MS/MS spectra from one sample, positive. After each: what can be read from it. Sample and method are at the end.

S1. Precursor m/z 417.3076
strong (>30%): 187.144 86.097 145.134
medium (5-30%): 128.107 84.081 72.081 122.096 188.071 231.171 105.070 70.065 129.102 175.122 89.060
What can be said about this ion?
Low-mass fragments fit 122.096 C8H12N+, 105.070 C8H9+, 89.060 C4H9O2+, 86.097 C5H12N+, 84.081 C5H10N+, 72.081 C4H10N+, 70.065 C4H8N+. Tentative formulas, best first: C20H41N4O5+ 0.26. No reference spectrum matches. Observed at 0.7 min.

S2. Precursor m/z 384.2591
strong (>30%): 146.118 [C7H16NO2+] 86.097 [C5H12N+]
medium (5-30%): 239.149 [C10H23O6+] 89.060 [C4H9O2+] 72.081 [C4H10N+] 145.134 133.086 [C6H13O3+] 110.071 84.081 [C5H10N+] 70.066 [C4H8N+]
weak (<5%): 128.107 81.034 130.065 130.086
Which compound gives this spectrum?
Best ion formula, uncertain: C17H38NO8+. (p = 0.68). Observed at 0.7 min.

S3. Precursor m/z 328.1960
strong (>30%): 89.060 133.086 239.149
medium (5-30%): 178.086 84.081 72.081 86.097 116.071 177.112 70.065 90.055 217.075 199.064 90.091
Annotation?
Tentative formulas, best first: C13H30NO8+ 0.67. Under C13H30NO8+: fragments: 239.149 C10H23O6+, 178.086 C10H12NO2+, 177.112 C8H17O4+, 133.086 C6H13O3+, 89.060 C4H9O2+. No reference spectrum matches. Observed at 0.7 min.

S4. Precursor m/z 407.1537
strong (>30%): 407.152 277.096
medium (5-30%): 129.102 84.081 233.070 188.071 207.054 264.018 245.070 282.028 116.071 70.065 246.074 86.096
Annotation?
Low-mass fragments fit 116.071 C5H10NO2+, 86.096 C5H12N+, 84.081 C5H10N+, 70.065 C4H8N+. No formula scored well. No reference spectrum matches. Observed at 0.8 min.

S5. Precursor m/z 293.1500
strong (>30%): 293.150 [C15H21N2O4+ (precursor)] 70.065 [C4H8N+] 114.055 [C5H8NO2+] 84.081 [C5H10N+]
medium (5-30%): 116.071 [C5H10NO2+] 96.044 [C5H6NO+] 120.081 [C8H10N+] 249.042 155.118 [C8H15N2O+] 86.097 [C5H12N+] 205.016 130.086 [C6H12NO2+] 179.000 201.124 [C9H17N2O3+ (C6H4O lost)]
What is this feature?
Best ion formula, uncertain: C15H21N2O4+. (p = 0.55). Observed at 0.8 min.

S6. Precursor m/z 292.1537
strong (>30%): 292.154 [C16H22NO4+ (precursor)]
medium (5-30%): 70.065 [C4H8N+] 114.055 [C5H8NO2+] 84.081 [C5H10N+] 249.042 177.043 86.097 [C5H12N+] 259.115 133.017 116.071 [C5H10NO2+] 96.044 [C5H6NO+] 221.070 [C11H11NO4+•] 274.144 [C16H20NO3+ (H2O lost)] 183.080 [C13H11O+]
Which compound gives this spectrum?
Likely formula C16H21NO4 ([M+H]+, ion C16H22NO4+). (p = 0.81). Observed at 0.8 min.

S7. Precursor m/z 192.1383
strong (>30%): 192.138 [C12H18NO+ (precursor)] 114.091 [C6H12NO+ (C6H6 lost)]
medium (5-30%): 104.053 144.066 98.060 [C5H8NO+ (C7H10 lost)] 151.075 84.081 [C5H10N+] 150.058 56.050 [C3H6N+] 133.032 71.049 [C4H7O+] 56.965 137.060 86.097 [C5H12N+]
Which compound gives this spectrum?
Best ion formula, uncertain: C12H18NO+. (p = 0.53). Observed at 0.8 min.

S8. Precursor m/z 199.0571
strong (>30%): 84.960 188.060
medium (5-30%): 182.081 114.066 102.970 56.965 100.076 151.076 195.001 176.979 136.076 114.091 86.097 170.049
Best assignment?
No formula scored well. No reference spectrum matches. Observed at 0.8 min.

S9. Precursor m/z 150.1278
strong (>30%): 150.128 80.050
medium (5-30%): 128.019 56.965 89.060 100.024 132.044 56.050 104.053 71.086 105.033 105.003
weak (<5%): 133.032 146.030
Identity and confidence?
Best ion formula, uncertain: C10H16N+. Observed at 0.9 min.

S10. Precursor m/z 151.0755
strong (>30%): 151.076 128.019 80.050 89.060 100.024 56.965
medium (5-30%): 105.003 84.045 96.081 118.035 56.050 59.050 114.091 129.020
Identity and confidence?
Low-mass fragments fit 84.045 C4H6NO+, 80.050 C5H6N+, 59.050 C3H7O+, 56.050 C3H6N+. No formula scored well. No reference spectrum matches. Observed at 0.9 min.

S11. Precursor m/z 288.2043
strong (>30%): 288.203 [C12H26N5O3+ (precursor)] 143.118 [C7H15N2O+] 261.054 72.081 [C4H10N+] 70.065 [C4H8N+] 243.149 175.119 [C6H15N4O2+] 100.076 [C5H10NO+] 171.113 [C8H15N2O2+] 86.097 [C5H12N+] 84.081 [C5H10N+]
medium (5-30%): 114.091 [C6H12NO+] 279.065 130.086 [C6H12NO2+]
What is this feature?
Likely formula C12H25N5O3 ([M+H]+, ion C12H26N5O3+). (p = 0.71). Observed at 0.9 min.

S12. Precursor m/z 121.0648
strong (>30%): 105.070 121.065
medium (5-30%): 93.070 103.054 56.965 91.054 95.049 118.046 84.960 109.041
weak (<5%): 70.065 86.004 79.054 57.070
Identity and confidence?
Ion formula C8H9O+; adduct and structure open. Observed at 0.9 min.

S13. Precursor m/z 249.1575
strong (>30%): 136.073 [C6H11NNaO+]
medium (5-30%): 178.086 186.113 132.081 [C9H10N+] 166.053
weak (<5%): 249.159 [C12H22N2NaO2+ (precursor)] 230.103 140.107 146.097 137.077 74.024 84.081 56.050
What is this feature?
Best ion formula, uncertain: C12H22N2NaO2+. This ion alone may not settle the call. (p = 0.55). Observed at 0.9 min.

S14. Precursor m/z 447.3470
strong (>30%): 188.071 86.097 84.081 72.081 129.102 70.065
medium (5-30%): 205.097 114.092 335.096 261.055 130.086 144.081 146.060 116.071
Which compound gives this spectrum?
Low-mass fragments fit 144.081 C10H10N+, 130.086 C6H12NO2+, 116.071 C5H10NO2+, 114.092 C6H12NO+, 86.097 C5H12N+, 84.081 C5H10N+, 72.081 C4H10N+, 70.065 C4H8N+. No formula scored well. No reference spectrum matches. Observed at 0.9 min.

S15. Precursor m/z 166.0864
strong (>30%): 148.076 [C9H10NO+ (H2O lost)] 84.960 120.081 [C8H10N+ (CH2O2 lost)]
medium (5-30%): 102.970 130.065 [C9H8N+ (2 H2O lost)] 120.981 125.071 150.091 149.080
weak (<5%): 166.086 [C9H12NO2+ (precursor)] 108.044 [C6H6NO+ (C3H6O lost)] 143.997 56.965 84.081
Which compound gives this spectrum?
Best ion formula, uncertain: C9H12NO2+. (p = 0.80). Observed at 0.9 min.

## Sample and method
Organism: Homo sapiens
Acquired on: Q Exactive
Study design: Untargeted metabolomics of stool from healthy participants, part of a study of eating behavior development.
Sample: material: stool; method: C18 RP-UHPLC, Q Exactive, positive mode; clinical group: healthy; extract: ethanol-water (9:1)
Project: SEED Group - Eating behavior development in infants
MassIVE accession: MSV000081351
